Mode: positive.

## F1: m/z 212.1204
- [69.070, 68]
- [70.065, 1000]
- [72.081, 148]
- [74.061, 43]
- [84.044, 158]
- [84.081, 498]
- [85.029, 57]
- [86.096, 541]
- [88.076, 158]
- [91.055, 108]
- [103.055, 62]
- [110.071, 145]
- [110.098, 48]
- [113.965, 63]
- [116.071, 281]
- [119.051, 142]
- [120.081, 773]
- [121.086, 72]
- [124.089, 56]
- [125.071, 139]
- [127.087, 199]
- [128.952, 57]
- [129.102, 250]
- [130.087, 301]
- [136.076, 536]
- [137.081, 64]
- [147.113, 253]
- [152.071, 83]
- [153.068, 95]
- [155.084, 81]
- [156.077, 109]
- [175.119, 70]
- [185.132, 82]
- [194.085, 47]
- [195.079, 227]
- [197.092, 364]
By mass alone: 120.081 C8H10N+, 103.055 C8H7+, 91.055 C7H7+, 86.096 C5H12N+, 84.081 C5H10N+, 72.081 C4H10N+, 70.065 C4H8N+, 69.070 C5H9+. Often a marker: 120.081 (phenylalanine immonium), 86.096 (leucine or isoleucine immonium), 84.081 (lysine or pipecolate immonium); isomers are possible. No confident formula. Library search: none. Retention time: 0.5 min.

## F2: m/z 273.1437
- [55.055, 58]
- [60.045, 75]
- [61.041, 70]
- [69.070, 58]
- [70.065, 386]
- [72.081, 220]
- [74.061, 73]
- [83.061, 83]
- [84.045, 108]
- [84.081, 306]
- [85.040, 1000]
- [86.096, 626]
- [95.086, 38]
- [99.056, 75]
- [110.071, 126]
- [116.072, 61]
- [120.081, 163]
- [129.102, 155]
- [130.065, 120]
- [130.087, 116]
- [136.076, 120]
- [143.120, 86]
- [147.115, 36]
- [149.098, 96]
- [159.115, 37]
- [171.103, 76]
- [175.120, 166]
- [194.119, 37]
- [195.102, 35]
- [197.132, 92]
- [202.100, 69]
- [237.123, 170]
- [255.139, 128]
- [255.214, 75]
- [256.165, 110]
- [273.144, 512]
Losses from the precursor: 2 H2O to 237.123, C8H13NO5 to 70.065. By mass alone: 130.065 C9H8N+, 120.081 C8H10N+, 116.072 C5H10NO2+, 99.056 C4H7N2O+, 86.096 C5H12N+, 85.040 C3H5N2O+, 84.081 C5H10N+, 84.045 C4H6NO+, 83.061 C4H7N2+, 74.061 C3H8NO+, 72.081 C4H10N+, 70.065 C4H8N+, 69.070 C5H9+, 60.045 C2H6NO+, 55.055 C4H7+. Often a marker: 120.081 (phenylalanine immonium), 86.096 (leucine or isoleucine immonium), 84.081 (lysine or pipecolate immonium); isomers are possible. Candidate ion formulas, none certain: C12H21N2O5+ (77% of fragment height). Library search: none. Retention time: 1.7 min.

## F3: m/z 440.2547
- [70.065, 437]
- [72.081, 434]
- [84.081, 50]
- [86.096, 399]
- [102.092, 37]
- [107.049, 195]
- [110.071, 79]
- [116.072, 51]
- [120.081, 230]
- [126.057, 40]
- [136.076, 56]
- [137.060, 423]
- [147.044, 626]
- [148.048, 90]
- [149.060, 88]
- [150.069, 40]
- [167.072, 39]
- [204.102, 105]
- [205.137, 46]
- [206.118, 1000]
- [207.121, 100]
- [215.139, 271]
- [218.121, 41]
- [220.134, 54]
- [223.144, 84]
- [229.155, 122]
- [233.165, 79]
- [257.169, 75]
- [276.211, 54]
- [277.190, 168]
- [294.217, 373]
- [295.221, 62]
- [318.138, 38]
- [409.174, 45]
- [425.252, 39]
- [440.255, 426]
Best ion formula, uncertain: C25H34N3O4+. Retention time: 2.5 min.
Peak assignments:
  70.065 = C4H8N+
  72.081 = C4H10N+
  84.081 = C5H10N+
  86.096 = C5H12N+
  107.049 = C7H7O+
  110.071 = C5H8N3+
  116.072 = C5H10NO2+
  120.081 = C8H10N+
  136.076 = C8H10NO+
  137.060 = C8H9O2+
  147.044 = C9H7O2+
  149.060 = C9H9O2+
  204.102 = C12H14NO2+
  206.118 = C12H16NO2+
  215.139 = C10H19N2O3+
  220.134 = C13H18NO2+
  223.144 = C12H19N2O2+
  229.155 = C11H21N2O3+
  233.165 = C14H21N2O+
  277.190 = C16H25N2O2+
  294.217 = C16H28N3O2+
  440.255 = precursor

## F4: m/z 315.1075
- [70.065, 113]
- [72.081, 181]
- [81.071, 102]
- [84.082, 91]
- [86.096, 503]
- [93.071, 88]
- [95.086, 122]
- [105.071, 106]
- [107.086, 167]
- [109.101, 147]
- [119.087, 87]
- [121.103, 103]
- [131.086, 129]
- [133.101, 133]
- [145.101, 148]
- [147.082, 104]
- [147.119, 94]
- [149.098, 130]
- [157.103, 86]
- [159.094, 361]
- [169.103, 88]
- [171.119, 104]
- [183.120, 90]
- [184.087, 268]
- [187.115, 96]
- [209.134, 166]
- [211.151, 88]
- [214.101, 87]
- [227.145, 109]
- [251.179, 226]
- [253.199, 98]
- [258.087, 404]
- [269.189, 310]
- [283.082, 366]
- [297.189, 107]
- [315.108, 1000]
Losses from the precursor: CH4O to 283.082. By mass alone: 133.101 C10H13+, 109.101 C8H13+, 107.086 C8H11+, 105.071 C8H9+, 95.086 C7H11+, 93.071 C7H9+, 86.096 C5H12N+, 84.082 C5H10N+, 81.071 C6H9+, 72.081 C4H10N+, 70.065 C4H8N+. Often a marker: 86.096 (leucine or isoleucine immonium), 84.082 (lysine or pipecolate immonium), 70.065 (proline immonium); isomers are possible. No confident formula. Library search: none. Retention time: 2.7 min.

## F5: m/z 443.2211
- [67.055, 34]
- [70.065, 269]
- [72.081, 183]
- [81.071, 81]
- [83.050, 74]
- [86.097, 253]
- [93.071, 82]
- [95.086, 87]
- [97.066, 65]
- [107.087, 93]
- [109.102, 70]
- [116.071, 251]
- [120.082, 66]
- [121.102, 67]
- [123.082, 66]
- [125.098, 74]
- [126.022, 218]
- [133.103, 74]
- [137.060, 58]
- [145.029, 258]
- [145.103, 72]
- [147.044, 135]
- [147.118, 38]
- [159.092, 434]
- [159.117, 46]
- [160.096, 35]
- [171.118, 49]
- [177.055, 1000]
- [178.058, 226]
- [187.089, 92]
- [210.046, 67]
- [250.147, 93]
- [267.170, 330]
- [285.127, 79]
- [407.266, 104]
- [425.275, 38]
Best ion formula, uncertain: C24H31N2O6+. A better scan would help confirm this. Retention time: 3.2 min.
Peak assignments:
  70.065 = C4H8N+
  72.081 = C4H10N+
  81.071 = C6H9+
  83.050 = C5H7O+
  86.097 = C5H12N+
  93.071 = C7H9+
  95.086 = C7H11+
  97.066 = C6H9O+
  107.087 = C8H11+
  109.102 = C8H13+
  116.071 = C5H10NO2+
  121.102 = C9H13+
  137.060 = C8H9O2+
  145.029 = C9H5O2+
  147.044 = C9H7O2+
  159.092 = C10H11N2+
  159.117 = C12H15+
  171.118 = C13H15+
  177.055 = C10H9O3+
  267.170 = C14H23N2O3+
  285.127 = C21H17O+

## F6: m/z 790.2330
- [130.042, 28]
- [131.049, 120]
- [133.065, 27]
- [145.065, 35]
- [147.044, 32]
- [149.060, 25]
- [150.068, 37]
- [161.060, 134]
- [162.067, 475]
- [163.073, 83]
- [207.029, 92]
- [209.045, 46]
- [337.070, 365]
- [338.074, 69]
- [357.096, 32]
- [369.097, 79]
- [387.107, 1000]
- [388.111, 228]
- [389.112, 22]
[2M+NH4]+ of C20H18O8; probably Cleomiscosin A, COc1cc(C2Oc3c(OC)cc4ccc(=O)oc4c3OC2CO)ccc1O or a near isomer. Likely class: Coumarinolignans. This ion alone may not settle the call. Retention time: 3.4 min.
Peak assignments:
  131.049 = C9H7O+
  161.060 = C10H9O2+
  162.067 = C10H10O2+•
  207.029 = C10H7O5+
  209.045 = C10H9O5+
  337.070 = C19H13O6+
  369.097 = C20H17O7+
  387.107 = C20H19O8+

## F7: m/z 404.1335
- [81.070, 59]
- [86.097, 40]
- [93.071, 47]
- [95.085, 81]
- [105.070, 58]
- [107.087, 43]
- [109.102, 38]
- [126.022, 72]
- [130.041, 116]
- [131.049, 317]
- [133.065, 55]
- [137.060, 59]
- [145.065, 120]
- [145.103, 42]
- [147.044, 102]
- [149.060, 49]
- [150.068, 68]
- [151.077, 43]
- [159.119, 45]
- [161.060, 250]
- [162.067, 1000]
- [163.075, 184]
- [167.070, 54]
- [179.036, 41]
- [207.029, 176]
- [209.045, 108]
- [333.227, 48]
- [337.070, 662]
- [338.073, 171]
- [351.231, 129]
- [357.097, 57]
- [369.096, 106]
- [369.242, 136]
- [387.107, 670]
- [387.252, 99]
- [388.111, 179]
[M+NH4]+ of C20H18O8; probably Cleomiscosin A, COc1cc(C2Oc3c(OC)cc4ccc(=O)oc4c3OC2CO)ccc1O or a near isomer. Retention time: 3.5 min.
Peak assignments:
  81.070 = C6H9+
  93.071 = C7H9+
  95.085 = C7H11+
  105.070 = C8H9+
  107.087 = C8H11+
  130.041 = C9H6O+•
  131.049 = C9H7O+
  133.065 = C9H9O+
  137.060 = C8H9O2+
  145.065 = C10H9O+
  147.044 = C9H7O2+
  149.060 = C9H9O2+
  161.060 = C10H9O2+
  162.067 = C10H10O2+•
  163.075 = C10H11O2+
  167.070 = C9H11O3+
  207.029 = C10H7O5+
  209.045 = C10H9O5+
  337.070 = C19H13O6+ (loss of CH9NO2)
  357.097 = C19H17O7+ (loss of CH5NO)
  369.096 = C20H17O7+ (loss of H2O + NH3)
  387.107 = C20H19O8+ (loss of NH3)
Candidates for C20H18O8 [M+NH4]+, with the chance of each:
  Cleomiscosin A, COc1cc(C2Oc3c(OC)cc4ccc(=O)oc4c3OC2CO)ccc1O, p=0.36
  Cleomiscosin B, COc1cc(C2Oc3c(c(OC)cc4ccc(=O)oc34)OC2CO)ccc1O, p=0.19
  COc1ccc(C2Oc3c(OC)cc4ccc(=O)oc4c3OC2CO)cc1O, p=0.05
  not listed, p=0.40

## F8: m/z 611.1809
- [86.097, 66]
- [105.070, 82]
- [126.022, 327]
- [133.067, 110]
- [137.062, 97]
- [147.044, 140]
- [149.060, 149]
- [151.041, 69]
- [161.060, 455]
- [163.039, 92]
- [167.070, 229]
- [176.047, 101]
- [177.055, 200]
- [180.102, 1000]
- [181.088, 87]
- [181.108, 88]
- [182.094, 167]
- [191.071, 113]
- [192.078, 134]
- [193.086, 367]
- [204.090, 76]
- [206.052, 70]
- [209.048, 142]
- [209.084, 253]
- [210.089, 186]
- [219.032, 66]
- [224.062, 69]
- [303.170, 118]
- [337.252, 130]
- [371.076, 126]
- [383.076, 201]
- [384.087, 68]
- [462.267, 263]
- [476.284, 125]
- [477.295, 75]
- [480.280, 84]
By mass alone: 105.070 C8H9+, 86.097 C5H12N+. No confident formula. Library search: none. Retention time: 3.8 min.

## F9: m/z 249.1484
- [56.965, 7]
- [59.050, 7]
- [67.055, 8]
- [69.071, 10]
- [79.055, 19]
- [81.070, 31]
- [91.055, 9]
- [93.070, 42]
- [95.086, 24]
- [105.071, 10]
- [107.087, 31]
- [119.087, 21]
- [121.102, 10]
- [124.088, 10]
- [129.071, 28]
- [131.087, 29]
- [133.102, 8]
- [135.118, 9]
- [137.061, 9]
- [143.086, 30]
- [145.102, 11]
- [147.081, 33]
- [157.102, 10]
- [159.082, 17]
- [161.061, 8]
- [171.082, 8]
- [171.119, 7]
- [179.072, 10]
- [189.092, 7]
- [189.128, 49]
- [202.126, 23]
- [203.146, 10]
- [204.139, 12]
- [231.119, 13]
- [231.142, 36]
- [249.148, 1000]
C15H21O3+; most likely C15H20O3 as [M+H]+. No structure assigned. Retention time: 3.9 min.
Peak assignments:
  59.050 = C3H7O+
  67.055 = C5H7+
  69.071 = C5H9+
  79.055 = C6H7+
  81.070 = C6H9+
  91.055 = C7H7+
  93.070 = C7H9+
  95.086 = C7H11+
  105.071 = C8H9+
  107.087 = C8H11+
  121.102 = C9H13+
  143.086 = C11H11+
  145.102 = C11H13+
  147.081 = C10H11O+
  157.102 = C12H13+ (loss of C3H8O3)
  161.061 = C10H9O2+ (loss of C5H12O)
  171.082 = C12H11O+ (loss of C3H10O2)
  189.092 = C12H13O2+ (loss of C3H8O)
  189.128 = C13H17O+ (loss of C2H4O2)
  249.148 = precursor
Candidates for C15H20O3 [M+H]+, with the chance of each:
  parthenolide, C=C1C(=O)OC2C1CCC(C)=CCCC1(C)OC21, p=0.15
  CCCCCC(=O)C=CC1=CCC2OC(=O)CC12, p=0.04
  not listed, p=0.81

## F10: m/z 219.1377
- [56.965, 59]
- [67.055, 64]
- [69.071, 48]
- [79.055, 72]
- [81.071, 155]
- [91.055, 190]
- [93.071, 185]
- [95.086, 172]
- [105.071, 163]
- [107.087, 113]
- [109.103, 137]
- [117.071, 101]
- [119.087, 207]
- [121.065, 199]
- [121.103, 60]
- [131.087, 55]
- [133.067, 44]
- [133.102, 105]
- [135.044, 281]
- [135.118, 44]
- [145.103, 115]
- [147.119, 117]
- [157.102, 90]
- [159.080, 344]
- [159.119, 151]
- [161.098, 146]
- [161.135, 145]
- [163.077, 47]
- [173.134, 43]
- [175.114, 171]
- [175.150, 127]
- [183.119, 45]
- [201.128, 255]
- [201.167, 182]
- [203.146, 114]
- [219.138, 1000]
Best ion formula, uncertain: C14H19O2+. The call may need more than this one scan. Retention time: 4.8 min.
Peak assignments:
  67.055 = C5H7+
  69.071 = C5H9+
  79.055 = C6H7+
  81.071 = C6H9+
  91.055 = C7H7+
  93.071 = C7H9+
  95.086 = C7H11+
  105.071 = C8H9+
  107.087 = C8H11+
  117.071 = C9H9+
  121.065 = C8H9O+ (loss of C6H10O)
  131.087 = C10H11+ (loss of C4H8O2)
  133.102 = C10H13+ (loss of C4H6O2)
  135.044 = C8H7O2+ (loss of C6H12)
  159.080 = C11H11O+ (loss of C3H8O)
  173.134 = C13H17+ (loss of CH2O2)
  201.128 = C14H17O+ (loss of H2O)
  219.138 = precursor

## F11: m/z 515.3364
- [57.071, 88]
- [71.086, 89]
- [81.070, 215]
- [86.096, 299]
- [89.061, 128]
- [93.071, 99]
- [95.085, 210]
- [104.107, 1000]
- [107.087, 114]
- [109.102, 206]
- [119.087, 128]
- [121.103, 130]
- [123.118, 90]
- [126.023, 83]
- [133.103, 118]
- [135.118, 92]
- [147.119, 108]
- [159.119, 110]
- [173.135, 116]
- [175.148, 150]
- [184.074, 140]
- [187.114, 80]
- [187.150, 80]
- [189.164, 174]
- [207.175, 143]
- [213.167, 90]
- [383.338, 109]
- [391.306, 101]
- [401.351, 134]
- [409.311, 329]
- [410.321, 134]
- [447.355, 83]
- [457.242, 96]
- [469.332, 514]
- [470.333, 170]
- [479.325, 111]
Losses from the precursor: CH2O2 to 469.332. By mass alone: 104.107 C5H14NO+, 95.085 C7H11+, 93.071 C7H9+, 89.061 C4H9O2+, 86.096 C5H12N+, 81.070 C6H9+, 71.086 C5H11+, 57.071 C4H9+. Often a marker: 104.107 (choline); isomers are possible. No confident formula. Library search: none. Retention time: 5.2 min.

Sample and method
Species: Mus musculus
Mass spectrometer: Q-Exactive
Preparation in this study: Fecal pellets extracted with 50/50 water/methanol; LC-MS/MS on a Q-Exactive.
Run details: setting: In chamber; medium: high-fat diet; cage: 1; extract: 50/50 water/methanol; treatment: intermittent hypoxia (IHH); time: collection 11; latitude and longitude as deposited: 32.84 N, 117.26 W; dose: 8 weeks; material: feces; genotype: LDLR knockout
Project: Mouse Fecal Metabolites
